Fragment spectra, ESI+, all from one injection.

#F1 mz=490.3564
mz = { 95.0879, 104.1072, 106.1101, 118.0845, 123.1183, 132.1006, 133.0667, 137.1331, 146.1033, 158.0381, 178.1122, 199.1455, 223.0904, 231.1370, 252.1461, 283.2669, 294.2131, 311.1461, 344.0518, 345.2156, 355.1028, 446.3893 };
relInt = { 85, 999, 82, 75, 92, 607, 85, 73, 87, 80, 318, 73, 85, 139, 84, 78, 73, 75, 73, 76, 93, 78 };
label = ["", "C5H14NO+", "", "C5H12NO2+", "C9H15+", "C6H14NO2+", "", "C10H17+", "", "", "", "", "", "C15H19O2+", "", "", "", "", "", "", "", ""]
Result: Ion formula probably C29H48NO5+. A better scan would help confirm this. (p = 0.81). Observed at 6.3 min.

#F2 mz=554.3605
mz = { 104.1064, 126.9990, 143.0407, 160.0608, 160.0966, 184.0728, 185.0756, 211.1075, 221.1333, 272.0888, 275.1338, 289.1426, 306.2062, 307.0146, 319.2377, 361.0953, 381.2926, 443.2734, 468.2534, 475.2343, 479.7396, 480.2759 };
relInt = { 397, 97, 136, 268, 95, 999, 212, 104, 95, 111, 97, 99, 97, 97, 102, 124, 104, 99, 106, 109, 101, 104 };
label = ["C5H14NO+", "", "", "", "C7H14NO3+", "C5H15NO4P+", "", "C8H20O4P+", "C17H17+", "", "", "", "C18H28NO3+", "", "C17H36O3P+", "", "", "C27H40O3P+", "C24H39NO6P+", "", "", ""]
Result: Ion formula probably C30H53NO6P+. (p = 0.57). Observed at 6.5 min.

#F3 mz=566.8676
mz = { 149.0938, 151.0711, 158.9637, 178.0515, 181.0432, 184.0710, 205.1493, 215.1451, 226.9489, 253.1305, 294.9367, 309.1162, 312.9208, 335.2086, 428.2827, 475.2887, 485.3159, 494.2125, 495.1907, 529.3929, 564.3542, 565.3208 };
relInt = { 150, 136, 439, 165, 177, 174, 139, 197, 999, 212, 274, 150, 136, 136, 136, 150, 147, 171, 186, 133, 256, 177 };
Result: Likely inorganic or metal-containing ion. A better scan would help confirm this. (p = 0.73). Observed at 9.1 min.

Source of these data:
Source: Acropora yongei
Acquired on: maXis
Sample metadata: material: coral tissue extract; method: C18 UPLC, positive ESI, maXis Q-TOF; extract: 70% methanol
Data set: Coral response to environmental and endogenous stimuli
